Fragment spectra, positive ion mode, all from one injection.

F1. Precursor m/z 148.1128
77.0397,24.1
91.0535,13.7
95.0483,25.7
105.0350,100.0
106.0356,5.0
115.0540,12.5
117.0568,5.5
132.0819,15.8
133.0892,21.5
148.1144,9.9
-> Ion formula C10H14N+; adduct and structure open. Much of the strong signal is not assigned to this ion. Observed at 0.9 min.

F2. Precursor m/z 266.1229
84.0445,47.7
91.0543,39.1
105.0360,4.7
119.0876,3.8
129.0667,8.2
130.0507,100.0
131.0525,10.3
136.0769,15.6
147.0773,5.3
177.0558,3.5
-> Tentatively Phenylacetylglutamine, NC(=O)CCC(NC(=O)Cc1ccccc1)C(=O)O or a related isomer (C13H16N2O4, [M+H]+). What was isolated is the M+1 isotope of that ion. Confidence 0.58. Observed at 2.0 min.

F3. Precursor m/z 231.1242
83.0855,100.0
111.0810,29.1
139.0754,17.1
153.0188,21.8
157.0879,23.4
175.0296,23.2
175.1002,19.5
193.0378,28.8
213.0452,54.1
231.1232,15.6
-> Tentative composition C11H19O5+. This ion alone may not settle the call. Observed at 3.0 min.

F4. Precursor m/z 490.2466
126.0550,34.6 C6H8NO2+
138.0561,100.0 C7H8NO2+
144.0660,43.8 C6H10NO3+
168.0678,32.8
169.0506,20.1 C8H9O4+
186.0773,17.2 C8H12NO4+
197.0832,13.2
204.0902,26.1
245.1404,19.3 C12H21O5+
283.1506,13.1
-> Tentative composition C26H36NO8+. Confidence 0.55. Observed at 3.7 min.

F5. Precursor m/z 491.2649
147.1174,13.5 C11H15+
189.1276,13.5 C13H17O+
253.1946,11.7 C19H25+
255.2124,19.0 C19H27+
257.2264,12.6 C19H29+
281.2280,73.5 C21H29+
282.2310,12.7
299.2387,100.0 C21H31O+
300.2413,15.5
317.2503,18.5 C21H33O2+
-> Ion formula C27H39O8+; adduct and structure open. This scan alone may not settle the call. Confidence 0.92. Observed at 4.6 min.

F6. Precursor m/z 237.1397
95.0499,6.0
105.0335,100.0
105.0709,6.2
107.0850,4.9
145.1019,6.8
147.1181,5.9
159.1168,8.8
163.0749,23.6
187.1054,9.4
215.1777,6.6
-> Low-mass fragments fit 147.1181 C11H15+, 145.1019 C11H13+, 105.0709 C8H9+. Observed at 5.2 min.

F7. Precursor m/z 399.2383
107.0862,17.7 C8H11+
109.1004,25.2
121.1012,18.1 C9H13+
123.0798,18.4
125.0958,22.5 C8H13O+
135.1177,19.3 C10H15+
147.1180,18.1 C11H15+
153.0906,20.1 C9H13O2+
209.1175,100.0 C12H17O3+
227.1282,26.0
-> Tentative composition C19H36NaO7+. This ion alone may not settle the call. Confidence 0.68. Observed at 5.3 min.

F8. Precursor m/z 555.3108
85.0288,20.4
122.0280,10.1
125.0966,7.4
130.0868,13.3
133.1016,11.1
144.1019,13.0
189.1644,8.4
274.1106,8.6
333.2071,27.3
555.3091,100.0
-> Low-mass fragments fit 133.1016 C10H13+, 85.0288 C4H5O2+. Observed at 5.3 min.

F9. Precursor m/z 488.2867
125.0963,13.4 C8H13O+
135.1173,19.5 C10H15+
163.1127,28.5 C11H15O+
171.1019,11.5 C9H15O3+
189.1147,15.1
227.1282,100.0 C12H19O4+
228.1312,13.1
245.1394,29.6 C12H21O5+
283.1548,11.0 C15H23O5+
453.2505,18.2 C24H37O8+ (H2O + NH3 lost)
-> Tentative composition C24H42NO9+. This ion alone may not settle the call. Confidence 0.87. Observed at 5.3 min.

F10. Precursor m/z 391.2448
85.0270,16.6
93.0686,6.6
95.0843,6.6
121.1010,8.3 C9H13+
125.0941,3.6 C6H14NaO+
149.0947,3.7 C8H14NaO+
263.0795,5.5
335.2189,15.9 C18H32NaO4+ (C3H4O lost)
365.1649,3.7
391.2440,100.0 C21H36NaO5+ (precursor)
-> A weak lead: MG 18:3;O, C21H36O5, [M+Na]+. This ion alone may not settle the call. Confidence 0.64. Observed at 6.4 min.

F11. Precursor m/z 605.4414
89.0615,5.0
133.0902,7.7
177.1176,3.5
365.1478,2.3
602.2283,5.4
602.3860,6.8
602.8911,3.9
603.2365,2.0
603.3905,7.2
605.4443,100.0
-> Low-mass fragments fit 89.0615 C4H9O2+. Often a marker: 89.0615 (polyethylene glycol unit); isomers are possible. Observed at 7.1 min.

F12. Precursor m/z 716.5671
252.2689,22.3 C17H34N+
264.2694,100.0 C18H34N+
265.2723,21.1
282.2803,14.8 C18H36NO+
506.4946,10.2 C33H64NO2+
518.4945,28.1 C34H64NO2+
519.4973,10.4
536.5043,18.0 C34H66NO3+
537.5091,6.3
698.5566,7.6 C40H76NO8+ (H2O lost)
-> Likely the lipid HexCer 34:1;O3 (C40H77NO9, [M+H]+). Confidence 0.71. Observed at 9.8 min.

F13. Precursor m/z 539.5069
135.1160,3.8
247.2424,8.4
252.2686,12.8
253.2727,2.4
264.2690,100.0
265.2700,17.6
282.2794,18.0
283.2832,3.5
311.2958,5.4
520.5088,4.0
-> Tentative composition C34H67O4+. This scan alone may not settle the call. Much of the strong signal is not assigned to this ion. Observed at 10.8 min.

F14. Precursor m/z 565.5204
83.0847,18.3 C6H11+
95.0851,15.6 C7H11+
135.1158,26.0 C10H15+
149.1321,18.8 C11H17+
237.2188,16.1
247.2432,50.1 C18H31+
264.2705,100.0
265.2513,56.4 C18H33O+
283.2656,19.8 C18H35O2+
311.2974,33.5 C20H39O2+
-> Ion formula C36H69O4+; adduct and structure open. This scan alone may not settle the call. Confidence 0.94. Observed at 10.8 min.

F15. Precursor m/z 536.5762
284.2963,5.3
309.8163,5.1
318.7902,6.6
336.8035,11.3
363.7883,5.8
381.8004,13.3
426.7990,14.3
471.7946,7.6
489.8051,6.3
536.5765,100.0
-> Likely inorganic or metal-containing ion. Confidence 0.80. Observed at 12.1 min.

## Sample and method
Organism or sample type: Homo sapiens
Instrument: maXis
Preparation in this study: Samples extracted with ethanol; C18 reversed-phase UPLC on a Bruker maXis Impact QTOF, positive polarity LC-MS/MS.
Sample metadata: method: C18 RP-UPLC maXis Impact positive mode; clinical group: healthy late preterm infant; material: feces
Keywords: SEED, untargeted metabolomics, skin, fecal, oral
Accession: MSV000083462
